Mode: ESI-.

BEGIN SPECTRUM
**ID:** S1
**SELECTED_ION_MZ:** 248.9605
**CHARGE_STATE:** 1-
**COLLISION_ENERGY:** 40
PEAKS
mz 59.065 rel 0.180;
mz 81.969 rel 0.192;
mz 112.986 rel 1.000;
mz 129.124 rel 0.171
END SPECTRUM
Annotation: Likely inorganic or metal-containing ion. Retention time: 975 s.

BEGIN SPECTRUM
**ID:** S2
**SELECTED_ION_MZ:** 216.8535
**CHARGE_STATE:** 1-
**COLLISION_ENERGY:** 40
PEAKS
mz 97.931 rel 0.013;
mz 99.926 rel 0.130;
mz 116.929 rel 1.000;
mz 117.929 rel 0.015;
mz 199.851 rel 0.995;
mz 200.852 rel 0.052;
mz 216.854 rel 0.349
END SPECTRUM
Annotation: Likely inorganic or metal-containing ion. Retention time: 978 s.

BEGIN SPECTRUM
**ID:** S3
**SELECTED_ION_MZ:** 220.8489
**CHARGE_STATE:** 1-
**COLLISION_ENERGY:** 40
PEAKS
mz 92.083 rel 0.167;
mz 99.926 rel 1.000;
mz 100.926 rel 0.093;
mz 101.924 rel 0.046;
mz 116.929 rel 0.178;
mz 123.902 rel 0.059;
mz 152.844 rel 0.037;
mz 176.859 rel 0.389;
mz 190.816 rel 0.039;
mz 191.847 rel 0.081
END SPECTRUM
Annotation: Likely inorganic or metal-containing ion. Retention time: 978 s.

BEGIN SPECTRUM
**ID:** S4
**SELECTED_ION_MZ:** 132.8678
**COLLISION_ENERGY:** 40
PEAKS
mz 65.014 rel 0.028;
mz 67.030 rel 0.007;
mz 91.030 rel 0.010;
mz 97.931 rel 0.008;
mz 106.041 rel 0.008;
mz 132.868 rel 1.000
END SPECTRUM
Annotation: Not annotated. Retention time: 979 s.

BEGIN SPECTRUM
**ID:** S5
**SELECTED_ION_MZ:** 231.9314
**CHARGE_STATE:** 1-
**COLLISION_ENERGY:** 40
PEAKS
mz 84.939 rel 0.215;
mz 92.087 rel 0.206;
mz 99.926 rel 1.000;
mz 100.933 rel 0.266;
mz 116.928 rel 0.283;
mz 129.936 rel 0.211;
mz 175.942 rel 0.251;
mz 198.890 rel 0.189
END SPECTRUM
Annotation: Likely inorganic or metal-containing ion. Retention time: 979 s.

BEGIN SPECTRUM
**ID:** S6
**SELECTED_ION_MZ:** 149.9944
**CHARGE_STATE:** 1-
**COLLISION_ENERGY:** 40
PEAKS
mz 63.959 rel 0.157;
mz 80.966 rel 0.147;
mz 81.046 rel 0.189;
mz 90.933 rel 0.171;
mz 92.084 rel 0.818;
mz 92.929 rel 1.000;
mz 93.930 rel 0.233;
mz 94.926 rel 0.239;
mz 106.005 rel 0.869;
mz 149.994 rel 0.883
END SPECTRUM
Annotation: Likely inorganic or metal-containing ion. A better scan would help confirm this. Retention time: 979 s.

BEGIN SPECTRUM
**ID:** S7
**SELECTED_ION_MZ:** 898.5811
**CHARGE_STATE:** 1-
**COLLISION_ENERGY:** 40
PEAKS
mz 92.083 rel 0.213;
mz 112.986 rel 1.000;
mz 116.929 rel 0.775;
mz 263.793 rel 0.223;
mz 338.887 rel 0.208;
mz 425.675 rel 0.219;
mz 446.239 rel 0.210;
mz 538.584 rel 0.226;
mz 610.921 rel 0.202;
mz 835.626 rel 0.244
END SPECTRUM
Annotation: Tentative composition C48H85NO12P-. Another ion of the same compound would help confirm this. Some main peaks are unassigned, so the spectrum may be mixed. Retention time: 980 s.

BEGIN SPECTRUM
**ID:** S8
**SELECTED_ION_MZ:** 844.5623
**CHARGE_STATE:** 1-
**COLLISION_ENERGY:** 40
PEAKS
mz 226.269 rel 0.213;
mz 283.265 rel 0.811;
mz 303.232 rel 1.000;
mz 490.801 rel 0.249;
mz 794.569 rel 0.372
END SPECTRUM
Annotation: Tentative composition C46H84ClNO8P-. Retention time: 980 s.

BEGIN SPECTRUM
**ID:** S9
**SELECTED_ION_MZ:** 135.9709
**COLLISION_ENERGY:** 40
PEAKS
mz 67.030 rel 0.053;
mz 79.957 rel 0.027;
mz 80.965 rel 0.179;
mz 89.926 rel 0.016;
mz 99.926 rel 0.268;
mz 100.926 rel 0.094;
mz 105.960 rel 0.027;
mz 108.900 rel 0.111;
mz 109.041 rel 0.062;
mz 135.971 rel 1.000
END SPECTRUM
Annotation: Likely formula C2H3NO4S ([M-H]-, ion C2H2NO4S-). Retention time: 980 s.

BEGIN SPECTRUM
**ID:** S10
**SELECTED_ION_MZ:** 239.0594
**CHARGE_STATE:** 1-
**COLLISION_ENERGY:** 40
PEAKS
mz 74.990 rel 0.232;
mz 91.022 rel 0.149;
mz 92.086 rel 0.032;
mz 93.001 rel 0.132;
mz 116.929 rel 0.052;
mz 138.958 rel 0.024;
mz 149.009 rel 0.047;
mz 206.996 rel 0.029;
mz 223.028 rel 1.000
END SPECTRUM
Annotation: Tentative formulas, best first: C8H15O6S- 0.47. Neutral losses: C6H10O4 to 93.001. Retention time: 981 s.

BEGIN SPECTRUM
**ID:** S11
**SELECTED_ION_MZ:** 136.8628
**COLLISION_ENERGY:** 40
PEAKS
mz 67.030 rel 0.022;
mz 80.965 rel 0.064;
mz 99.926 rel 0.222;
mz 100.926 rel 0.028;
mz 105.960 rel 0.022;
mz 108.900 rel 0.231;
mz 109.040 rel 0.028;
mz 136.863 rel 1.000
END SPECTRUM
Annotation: Likely inorganic or metal-containing ion. The spectrum may be mixed. Retention time: 981 s.

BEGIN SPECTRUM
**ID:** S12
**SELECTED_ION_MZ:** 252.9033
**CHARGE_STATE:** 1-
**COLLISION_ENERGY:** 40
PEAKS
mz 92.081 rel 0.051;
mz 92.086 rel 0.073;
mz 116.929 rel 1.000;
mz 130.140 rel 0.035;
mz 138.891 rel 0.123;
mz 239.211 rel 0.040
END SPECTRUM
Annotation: Likely inorganic or metal-containing ion. Retention time: 983 s.

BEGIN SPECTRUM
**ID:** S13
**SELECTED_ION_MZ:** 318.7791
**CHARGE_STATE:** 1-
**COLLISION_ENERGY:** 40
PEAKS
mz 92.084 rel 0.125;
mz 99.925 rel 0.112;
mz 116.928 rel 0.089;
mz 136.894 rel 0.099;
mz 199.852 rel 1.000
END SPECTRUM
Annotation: Likely inorganic or metal-containing ion. A better scan would help confirm this. Retention time: 983 s.

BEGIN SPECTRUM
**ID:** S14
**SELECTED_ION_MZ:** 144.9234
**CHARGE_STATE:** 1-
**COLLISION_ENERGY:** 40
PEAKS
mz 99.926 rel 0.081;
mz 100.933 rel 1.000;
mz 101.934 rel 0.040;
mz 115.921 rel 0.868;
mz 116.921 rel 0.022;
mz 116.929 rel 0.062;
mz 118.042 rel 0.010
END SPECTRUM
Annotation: Likely inorganic or metal-containing ion. Retention time: 983 s.

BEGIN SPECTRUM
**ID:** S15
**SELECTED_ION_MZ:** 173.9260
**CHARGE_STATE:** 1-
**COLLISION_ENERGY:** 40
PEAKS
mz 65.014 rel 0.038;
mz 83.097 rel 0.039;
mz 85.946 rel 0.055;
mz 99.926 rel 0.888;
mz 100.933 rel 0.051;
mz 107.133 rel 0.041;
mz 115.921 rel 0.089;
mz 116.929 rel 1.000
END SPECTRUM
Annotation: Likely inorganic or metal-containing ion. Retention time: 983 s.

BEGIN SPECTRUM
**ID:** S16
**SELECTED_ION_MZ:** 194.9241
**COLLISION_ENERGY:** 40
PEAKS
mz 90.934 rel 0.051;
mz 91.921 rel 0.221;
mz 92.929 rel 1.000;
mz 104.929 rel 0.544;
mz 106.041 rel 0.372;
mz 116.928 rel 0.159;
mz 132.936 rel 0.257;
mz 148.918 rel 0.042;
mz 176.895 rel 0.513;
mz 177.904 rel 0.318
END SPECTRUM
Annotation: Likely inorganic or metal-containing ion. Retention time: 984 s.

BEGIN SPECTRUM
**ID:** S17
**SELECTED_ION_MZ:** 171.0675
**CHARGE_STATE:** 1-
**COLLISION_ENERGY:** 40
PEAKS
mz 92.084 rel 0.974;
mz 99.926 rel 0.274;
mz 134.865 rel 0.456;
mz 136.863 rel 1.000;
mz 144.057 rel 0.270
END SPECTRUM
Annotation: Likely inorganic or metal-containing ion. Retention time: 984 s.

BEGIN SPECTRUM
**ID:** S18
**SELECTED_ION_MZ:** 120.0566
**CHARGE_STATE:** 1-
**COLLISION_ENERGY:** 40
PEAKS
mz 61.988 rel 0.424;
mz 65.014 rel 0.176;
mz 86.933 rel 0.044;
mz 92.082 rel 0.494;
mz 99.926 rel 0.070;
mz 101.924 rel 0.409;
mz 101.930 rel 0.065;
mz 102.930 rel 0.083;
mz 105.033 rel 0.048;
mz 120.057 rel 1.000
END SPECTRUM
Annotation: Likely inorganic or metal-containing ion. The spectrum may be mixed. Retention time: 986 s.

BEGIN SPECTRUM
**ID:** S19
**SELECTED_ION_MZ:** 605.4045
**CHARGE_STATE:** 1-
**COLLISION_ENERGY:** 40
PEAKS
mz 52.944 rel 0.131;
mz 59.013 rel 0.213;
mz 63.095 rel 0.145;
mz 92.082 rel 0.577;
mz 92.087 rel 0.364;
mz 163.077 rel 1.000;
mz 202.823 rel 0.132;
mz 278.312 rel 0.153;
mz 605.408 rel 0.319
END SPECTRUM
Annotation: Ion formula C35H57O8-; adduct and structure open. A better scan would help confirm this. Retention time: 986 s.

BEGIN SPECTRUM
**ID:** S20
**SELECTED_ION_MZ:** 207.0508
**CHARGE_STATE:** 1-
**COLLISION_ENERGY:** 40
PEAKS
mz 59.013 rel 0.310 id C2H3O2-;
mz 73.029 rel 0.873 id C3H5O2-;
mz 85.029 rel 0.132 id C4H5O2-;
mz 92.084 rel 1.000;
mz 99.926 rel 0.120;
mz 106.041 rel 0.662;
mz 107.037 rel 0.167;
mz 107.044 rel 0.139;
mz 131.036 rel 0.140 id C5H7O4-;
mz 161.046 rel 0.701 id C6H9O5-
END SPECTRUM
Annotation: Ion formula C7H11O7-; adduct and structure open. Retention time: 986 s.

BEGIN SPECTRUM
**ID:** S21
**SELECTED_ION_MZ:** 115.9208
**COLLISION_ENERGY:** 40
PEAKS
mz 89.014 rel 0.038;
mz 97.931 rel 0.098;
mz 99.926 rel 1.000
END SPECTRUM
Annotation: Likely inorganic or metal-containing ion. A better scan would help confirm this. Retention time: 987 s.

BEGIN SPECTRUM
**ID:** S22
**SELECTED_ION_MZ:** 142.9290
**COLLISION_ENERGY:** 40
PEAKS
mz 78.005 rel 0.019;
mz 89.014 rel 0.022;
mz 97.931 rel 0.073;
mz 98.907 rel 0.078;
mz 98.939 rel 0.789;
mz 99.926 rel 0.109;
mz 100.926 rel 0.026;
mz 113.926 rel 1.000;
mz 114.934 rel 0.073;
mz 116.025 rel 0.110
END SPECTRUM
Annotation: Likely inorganic or metal-containing ion. Retention time: 987 s.

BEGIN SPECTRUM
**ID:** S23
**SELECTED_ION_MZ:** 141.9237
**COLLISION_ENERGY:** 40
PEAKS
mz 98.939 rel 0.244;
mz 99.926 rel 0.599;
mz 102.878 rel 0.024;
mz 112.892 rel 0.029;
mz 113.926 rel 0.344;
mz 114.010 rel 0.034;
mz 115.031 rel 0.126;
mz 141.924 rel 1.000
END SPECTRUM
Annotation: Likely inorganic or metal-containing ion. Retention time: 988 s.

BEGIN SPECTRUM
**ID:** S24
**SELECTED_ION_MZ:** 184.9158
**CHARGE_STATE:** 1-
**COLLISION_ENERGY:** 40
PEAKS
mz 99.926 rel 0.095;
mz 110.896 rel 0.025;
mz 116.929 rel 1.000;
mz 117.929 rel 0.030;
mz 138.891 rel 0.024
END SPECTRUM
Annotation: Likely inorganic or metal-containing ion. Retention time: 988 s.

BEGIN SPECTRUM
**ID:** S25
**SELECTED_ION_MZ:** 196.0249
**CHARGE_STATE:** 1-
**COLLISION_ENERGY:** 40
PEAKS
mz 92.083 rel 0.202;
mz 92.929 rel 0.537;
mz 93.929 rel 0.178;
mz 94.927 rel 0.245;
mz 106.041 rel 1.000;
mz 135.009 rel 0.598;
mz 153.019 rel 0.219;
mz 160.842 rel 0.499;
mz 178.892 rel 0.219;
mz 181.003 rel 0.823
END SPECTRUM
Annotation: Likely formula C8H7NO5 ([M-H]-, ion C8H6NO5-). The spectrum may be mixed. Retention time: 988 s.

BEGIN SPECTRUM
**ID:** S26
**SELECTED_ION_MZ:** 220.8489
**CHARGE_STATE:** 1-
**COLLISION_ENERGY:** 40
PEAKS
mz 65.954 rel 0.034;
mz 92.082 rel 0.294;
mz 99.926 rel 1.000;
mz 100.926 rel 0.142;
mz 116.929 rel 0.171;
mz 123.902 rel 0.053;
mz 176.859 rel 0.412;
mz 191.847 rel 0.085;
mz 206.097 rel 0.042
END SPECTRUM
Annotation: Likely inorganic or metal-containing ion. Retention time: 989 s.

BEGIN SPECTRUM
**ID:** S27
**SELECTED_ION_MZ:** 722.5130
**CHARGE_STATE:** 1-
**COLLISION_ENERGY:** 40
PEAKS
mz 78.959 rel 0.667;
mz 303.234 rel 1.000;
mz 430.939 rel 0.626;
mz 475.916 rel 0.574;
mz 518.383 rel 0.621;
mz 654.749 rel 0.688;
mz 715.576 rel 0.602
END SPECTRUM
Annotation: Tentative composition C41H73NO7P-. Some main peaks are unassigned, so the spectrum may be mixed. Retention time: 989 s.

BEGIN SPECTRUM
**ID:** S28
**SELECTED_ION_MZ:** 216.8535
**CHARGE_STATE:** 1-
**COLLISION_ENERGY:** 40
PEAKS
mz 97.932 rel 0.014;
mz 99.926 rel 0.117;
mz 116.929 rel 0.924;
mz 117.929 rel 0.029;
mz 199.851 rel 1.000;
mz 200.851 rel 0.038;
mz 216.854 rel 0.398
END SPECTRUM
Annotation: Likely inorganic or metal-containing ion. Retention time: 989 s.

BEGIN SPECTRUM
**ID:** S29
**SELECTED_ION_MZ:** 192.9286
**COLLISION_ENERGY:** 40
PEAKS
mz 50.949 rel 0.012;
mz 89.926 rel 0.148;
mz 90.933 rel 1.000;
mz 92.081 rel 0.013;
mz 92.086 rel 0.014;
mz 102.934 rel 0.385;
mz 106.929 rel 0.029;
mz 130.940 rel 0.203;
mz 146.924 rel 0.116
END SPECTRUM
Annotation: Likely inorganic or metal-containing ion. Retention time: 990 s.

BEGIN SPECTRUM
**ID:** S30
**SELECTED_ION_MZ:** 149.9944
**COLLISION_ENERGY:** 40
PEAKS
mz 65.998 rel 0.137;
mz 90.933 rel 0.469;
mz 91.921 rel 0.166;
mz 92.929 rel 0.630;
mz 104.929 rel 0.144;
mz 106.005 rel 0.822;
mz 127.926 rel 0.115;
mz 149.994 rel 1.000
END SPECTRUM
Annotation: Likely inorganic or metal-containing ion. Retention time: 990 s.

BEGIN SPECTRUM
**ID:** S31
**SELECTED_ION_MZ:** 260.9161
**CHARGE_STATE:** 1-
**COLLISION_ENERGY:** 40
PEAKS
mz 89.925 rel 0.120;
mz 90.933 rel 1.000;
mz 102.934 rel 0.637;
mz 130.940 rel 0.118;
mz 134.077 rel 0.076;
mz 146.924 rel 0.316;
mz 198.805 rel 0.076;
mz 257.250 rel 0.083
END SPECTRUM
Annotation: Likely inorganic or metal-containing ion. Retention time: 991 s.

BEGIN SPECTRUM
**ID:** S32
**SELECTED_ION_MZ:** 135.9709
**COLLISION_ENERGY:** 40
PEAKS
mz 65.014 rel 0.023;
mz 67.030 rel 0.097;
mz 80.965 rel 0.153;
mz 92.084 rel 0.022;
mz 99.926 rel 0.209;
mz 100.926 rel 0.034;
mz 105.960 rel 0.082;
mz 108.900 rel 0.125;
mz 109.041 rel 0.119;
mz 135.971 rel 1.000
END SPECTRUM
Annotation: Likely formula C2H3NO4S ([M-H]-, ion C2H2NO4S-). Retention time: 991 s.

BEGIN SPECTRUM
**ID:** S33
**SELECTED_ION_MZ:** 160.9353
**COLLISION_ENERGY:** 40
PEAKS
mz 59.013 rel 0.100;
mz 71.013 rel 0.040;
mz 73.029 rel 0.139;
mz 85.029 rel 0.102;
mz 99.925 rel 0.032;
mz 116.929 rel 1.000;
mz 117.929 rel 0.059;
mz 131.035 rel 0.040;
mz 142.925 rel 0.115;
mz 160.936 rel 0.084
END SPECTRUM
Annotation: Likely inorganic or metal-containing ion. The spectrum may be mixed. Retention time: 992 s.

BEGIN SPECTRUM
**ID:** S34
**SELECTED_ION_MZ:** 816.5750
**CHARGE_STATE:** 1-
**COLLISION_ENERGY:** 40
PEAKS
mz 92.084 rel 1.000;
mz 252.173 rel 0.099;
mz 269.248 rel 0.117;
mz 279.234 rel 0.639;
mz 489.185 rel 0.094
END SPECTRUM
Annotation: Ion formula C44H83NO10P-; adduct and structure open. Some main peaks are unassigned, so the spectrum may be mixed. Retention time: 993 s.

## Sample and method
Source: Canis lupus familiaris
Mass spectrometer: Thermo Q Exactive Orbitrap
Run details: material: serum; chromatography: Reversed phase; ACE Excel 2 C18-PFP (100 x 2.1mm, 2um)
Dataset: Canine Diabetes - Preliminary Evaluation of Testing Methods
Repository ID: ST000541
